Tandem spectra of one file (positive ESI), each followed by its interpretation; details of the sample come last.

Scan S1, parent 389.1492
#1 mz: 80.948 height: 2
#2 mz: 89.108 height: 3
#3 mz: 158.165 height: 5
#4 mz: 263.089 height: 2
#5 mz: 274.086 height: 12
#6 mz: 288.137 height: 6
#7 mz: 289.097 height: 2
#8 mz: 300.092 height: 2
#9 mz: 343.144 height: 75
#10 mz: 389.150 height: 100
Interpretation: Ion formula probably C23H21N2O4+. RT = 6.3 min.
Peaks: 274.086 = C18H12NO2+; 343.144 = C22H19N2O2+ loss of CH2O2; 389.150 = C23H21N2O4+ precursor

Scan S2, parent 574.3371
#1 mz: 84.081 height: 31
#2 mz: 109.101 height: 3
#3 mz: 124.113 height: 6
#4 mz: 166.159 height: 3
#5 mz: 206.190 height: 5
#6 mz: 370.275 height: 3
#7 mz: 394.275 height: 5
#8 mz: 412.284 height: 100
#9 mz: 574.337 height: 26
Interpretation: Ion formula probably C32H48NO8+. RT = 6.0 min.
Peaks: 84.081 = C5H10N+; 124.113 = C8H14N+; 206.190 = C14H24N+; 394.275 = C26H36NO2+; 412.284 = C26H38NO3+; 574.337 = C32H48NO8+ precursor

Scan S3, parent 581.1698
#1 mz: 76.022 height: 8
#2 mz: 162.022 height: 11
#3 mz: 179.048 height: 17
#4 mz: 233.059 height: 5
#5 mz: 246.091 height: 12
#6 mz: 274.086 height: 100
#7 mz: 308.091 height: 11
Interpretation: Formula candidates: C28H29N4O8S+ (100% of fragment height). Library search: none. RT = 5.8 min

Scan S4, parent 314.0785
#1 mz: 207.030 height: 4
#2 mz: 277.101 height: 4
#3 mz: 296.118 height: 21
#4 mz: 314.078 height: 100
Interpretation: Ion formula C18H13NNaO3+; adduct and structure open. Another ion of the same compound would help confirm this. RT = 6.0 min

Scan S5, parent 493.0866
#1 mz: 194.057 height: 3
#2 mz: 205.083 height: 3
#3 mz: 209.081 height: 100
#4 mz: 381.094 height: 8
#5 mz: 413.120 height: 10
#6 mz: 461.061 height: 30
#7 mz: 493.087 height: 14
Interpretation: Neutral losses: CH4O to 461.061, HPO3 to 413.120. Formula candidates: C20H23NaO11P+ (100% of fragment height). If right, neutral C20H23O11P, [M+Na]+. If C20H23NaO11P+: fragment formulas: 461.061 C19H19NaO10P+, 413.120 C20H22NaO8+, 209.081 C11H13O4+. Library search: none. RT = 6.5 min

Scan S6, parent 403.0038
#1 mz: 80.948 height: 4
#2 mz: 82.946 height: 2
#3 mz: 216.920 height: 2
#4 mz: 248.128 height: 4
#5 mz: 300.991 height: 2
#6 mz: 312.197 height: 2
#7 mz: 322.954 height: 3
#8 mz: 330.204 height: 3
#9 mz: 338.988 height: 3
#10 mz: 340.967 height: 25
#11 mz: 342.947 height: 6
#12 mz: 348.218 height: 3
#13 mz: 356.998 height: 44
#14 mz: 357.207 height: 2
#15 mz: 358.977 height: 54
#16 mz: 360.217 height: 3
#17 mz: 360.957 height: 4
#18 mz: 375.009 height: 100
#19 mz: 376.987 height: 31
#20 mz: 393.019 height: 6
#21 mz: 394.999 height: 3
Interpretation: Neutral losses: CO to 375.009, CH2O2 to 356.998. Formula candidates: C19H12ClO6S+ (66% of fragment height). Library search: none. RT = 6.1 min

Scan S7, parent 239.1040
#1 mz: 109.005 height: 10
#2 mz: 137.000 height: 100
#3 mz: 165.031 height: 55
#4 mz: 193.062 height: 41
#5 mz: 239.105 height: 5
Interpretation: [M+H]+ of C9H19O5P; best candidate, uncertain: ethyl 3-diethoxyphosphorylpropanoate, CCOC(=O)CCP(=O)(OCC)OCC. Likely class: Organic phosphonic acids and derivatives. RT = 5.9 min.
Ranked candidates for C9H19O5P [M+H]+: ethyl 3-diethoxyphosphorylpropanoate, CCOC(=O)CCP(=O)(OCC)OCC: 0.57; ethyl 2-diethoxyphosphorylpropanoate, CCOC(=O)C(C)P(=O)(OCC)OCC: 0.05; not listed: 0.38
Peaks: 109.005 = C2H6O3P+; 137.000 = C3H6O4P+; 165.031 = C5H10O4P+ loss of C4H10O; 193.062 = C7H14O4P+ loss of C2H6O; 239.105 = C9H20O5P+ precursor

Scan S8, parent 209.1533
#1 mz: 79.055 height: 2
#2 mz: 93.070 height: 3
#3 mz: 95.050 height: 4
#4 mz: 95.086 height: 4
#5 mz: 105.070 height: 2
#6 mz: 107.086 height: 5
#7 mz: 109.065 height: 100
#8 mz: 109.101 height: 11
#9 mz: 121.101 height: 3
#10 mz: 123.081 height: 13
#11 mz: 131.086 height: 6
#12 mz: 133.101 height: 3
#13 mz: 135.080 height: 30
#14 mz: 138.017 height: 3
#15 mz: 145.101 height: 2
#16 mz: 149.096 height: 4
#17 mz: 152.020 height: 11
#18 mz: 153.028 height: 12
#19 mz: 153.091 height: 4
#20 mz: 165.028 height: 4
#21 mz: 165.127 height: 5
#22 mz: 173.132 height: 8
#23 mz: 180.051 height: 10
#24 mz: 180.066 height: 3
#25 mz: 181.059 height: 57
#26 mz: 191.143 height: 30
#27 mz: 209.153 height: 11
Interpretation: Ion C13H21O2+, likely [M+H]+ of C13H20O2; structure open. RT = 6.3 min.
Peaks: 95.050 = C6H7O+; 107.086 = C8H11+; 109.065 = C7H9O+; 109.101 = C8H13+; 123.081 = C8H11O+ loss of C5H10O; 131.086 = C10H11+ loss of C3H10O2; 135.080 = C9H11O+ loss of C4H10O; 149.096 = C10H13O+ loss of C3H8O; 153.091 = C9H13O2+ loss of C4H8; 165.127 = C11H17O+ loss of C2H4O; 173.132 = C13H17+ loss of 2 H2O; 191.143 = C13H19O+ loss of H2O; 209.153 = C13H21O2+ precursor

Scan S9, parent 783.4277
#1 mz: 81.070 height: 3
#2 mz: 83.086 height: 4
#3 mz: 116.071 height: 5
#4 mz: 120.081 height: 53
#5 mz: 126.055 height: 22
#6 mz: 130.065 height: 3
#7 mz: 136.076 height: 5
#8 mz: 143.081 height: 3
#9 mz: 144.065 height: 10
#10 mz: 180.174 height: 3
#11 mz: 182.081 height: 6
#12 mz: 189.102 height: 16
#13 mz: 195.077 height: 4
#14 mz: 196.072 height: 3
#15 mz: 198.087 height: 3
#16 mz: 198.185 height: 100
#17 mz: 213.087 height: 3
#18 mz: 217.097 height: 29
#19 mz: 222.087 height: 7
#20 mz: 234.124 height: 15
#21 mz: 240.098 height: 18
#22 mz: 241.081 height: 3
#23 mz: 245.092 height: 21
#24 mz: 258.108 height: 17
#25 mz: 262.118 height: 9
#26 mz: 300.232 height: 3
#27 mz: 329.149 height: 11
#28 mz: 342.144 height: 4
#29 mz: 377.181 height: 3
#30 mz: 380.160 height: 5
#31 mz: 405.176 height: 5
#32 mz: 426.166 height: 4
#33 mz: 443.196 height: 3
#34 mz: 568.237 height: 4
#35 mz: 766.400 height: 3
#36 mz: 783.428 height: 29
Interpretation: Fragments with one fitting formula: 144.065 C6H10NO3+, 136.076 C8H10NO+, 126.055 C6H8NO2+, 120.081 C8H10N+. Possible markers: 120.081 (phenylalanine immonium). No confident formula. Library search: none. RT = 6.5 min

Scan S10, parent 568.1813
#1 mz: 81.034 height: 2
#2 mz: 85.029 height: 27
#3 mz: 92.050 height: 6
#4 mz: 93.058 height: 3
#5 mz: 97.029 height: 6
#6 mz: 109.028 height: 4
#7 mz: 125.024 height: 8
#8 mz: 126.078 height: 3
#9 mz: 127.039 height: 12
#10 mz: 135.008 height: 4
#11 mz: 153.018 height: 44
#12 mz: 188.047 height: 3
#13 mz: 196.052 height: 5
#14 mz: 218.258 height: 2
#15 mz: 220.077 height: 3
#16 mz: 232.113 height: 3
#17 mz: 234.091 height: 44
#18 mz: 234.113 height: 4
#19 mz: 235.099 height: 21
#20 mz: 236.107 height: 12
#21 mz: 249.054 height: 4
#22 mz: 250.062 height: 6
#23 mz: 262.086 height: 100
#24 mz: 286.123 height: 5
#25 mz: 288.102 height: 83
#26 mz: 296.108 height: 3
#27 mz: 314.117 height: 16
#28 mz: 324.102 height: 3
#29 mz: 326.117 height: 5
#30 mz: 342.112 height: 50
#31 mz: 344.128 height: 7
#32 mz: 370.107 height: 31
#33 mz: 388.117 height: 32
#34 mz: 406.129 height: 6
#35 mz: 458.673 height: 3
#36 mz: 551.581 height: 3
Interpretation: Formula candidates: C29H30NO11+ (97% of fragment height). If C29H30NO11+: fragment formulas: 406.129 C23H20NO6+, 388.117 C23H18NO5+, 370.107 C23H16NO4+, 344.128 C22H18NO3+, 342.112 C22H16NO3+, 326.117 C22H16NO2+, 314.117 C21H16NO2+, 288.102 C19H14NO2+, 286.123 C20H16NO+, 262.086 C17H12NO2+, 236.107 C16H14NO+, 234.091 C16H12NO+, 153.018 C7H5O4+, 127.039 C6H7O3+, 125.024 C6H5O3+, 109.028 C6H5O2+, 97.029 C5H5O2+, 92.050 C6H6N+, 85.029 C4H5O2+. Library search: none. RT = 5.9 min

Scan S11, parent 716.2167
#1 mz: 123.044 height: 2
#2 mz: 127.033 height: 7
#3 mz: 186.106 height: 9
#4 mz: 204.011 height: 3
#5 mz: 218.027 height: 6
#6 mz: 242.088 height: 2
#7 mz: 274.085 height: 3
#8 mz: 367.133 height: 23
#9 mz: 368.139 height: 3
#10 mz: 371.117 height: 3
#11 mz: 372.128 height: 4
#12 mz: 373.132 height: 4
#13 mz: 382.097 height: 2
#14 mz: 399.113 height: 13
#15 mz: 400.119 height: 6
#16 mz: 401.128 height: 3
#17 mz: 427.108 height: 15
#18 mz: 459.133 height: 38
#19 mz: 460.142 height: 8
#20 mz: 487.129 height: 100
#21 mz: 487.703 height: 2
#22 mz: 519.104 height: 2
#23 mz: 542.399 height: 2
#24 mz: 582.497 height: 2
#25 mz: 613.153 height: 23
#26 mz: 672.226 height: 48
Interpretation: No confident formula. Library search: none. RT = 6.3 min

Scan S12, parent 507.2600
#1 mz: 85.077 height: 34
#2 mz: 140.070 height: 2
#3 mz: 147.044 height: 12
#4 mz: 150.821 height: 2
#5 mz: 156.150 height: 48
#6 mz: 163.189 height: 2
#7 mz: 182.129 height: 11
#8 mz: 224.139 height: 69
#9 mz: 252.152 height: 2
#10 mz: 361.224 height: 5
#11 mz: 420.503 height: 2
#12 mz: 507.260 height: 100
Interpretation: Fragments with one fitting formula: 156.150 C8H18N3+, 85.077 C4H9N2+. Formula candidates: C28H35N4O5+ (85% of fragment height). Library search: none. RT = 6.0 min

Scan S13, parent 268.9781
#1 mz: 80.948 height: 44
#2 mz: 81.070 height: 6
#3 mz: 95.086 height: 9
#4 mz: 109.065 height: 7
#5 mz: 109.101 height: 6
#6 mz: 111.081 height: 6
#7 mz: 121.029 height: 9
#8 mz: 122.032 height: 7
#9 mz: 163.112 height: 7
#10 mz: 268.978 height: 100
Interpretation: No confident formula. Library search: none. RT = 6.1 min

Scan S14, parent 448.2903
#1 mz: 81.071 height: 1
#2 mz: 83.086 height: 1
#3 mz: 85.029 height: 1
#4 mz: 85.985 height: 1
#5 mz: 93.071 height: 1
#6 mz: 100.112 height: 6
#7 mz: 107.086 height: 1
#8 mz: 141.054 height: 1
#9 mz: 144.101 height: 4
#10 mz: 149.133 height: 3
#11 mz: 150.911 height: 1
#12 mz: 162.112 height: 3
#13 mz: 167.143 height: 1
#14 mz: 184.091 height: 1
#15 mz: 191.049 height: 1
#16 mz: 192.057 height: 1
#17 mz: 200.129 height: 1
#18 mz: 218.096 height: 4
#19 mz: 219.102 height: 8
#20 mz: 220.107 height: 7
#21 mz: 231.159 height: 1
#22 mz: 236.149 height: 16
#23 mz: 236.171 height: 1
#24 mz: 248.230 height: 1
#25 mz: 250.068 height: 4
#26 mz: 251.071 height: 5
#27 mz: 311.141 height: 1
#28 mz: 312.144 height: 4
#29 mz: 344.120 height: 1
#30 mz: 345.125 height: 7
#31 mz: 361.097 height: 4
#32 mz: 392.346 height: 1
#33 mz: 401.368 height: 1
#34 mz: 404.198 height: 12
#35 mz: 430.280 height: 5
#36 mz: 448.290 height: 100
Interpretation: Neutral losses: H2O to 430.280. Fragments with one fitting formula: 167.143 C11H19O+, 162.112 C7H16NO3+, 149.133 C11H17+, 107.086 C8H11+, 100.112 C6H14N+, 85.029 C4H5O2+. No confident formula. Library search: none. RT = 6.0 min

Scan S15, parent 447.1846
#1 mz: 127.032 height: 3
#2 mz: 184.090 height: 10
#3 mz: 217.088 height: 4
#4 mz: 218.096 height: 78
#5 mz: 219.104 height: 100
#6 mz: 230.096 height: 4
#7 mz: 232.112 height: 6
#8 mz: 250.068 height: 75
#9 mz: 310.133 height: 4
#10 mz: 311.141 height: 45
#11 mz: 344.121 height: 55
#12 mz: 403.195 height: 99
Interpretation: Ion formula probably C25H27N4O2S+. RT = 6.0 min.
Peaks: 184.090 = C8H14N3S+; 250.068 = C16H12NS+; 310.133 = C21H16N3+; 311.141 = C21H17N3+•; 344.121 = C21H18N3S+; 403.195 = C24H27N4S+ loss of CO2

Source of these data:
Source given for the study: environmental samples
MS platform: Q Exactive
Preparation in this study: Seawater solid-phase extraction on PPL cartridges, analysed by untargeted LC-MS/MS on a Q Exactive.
Material: coastal sea water DOM
Extract: PPL solid-phase extraction
Data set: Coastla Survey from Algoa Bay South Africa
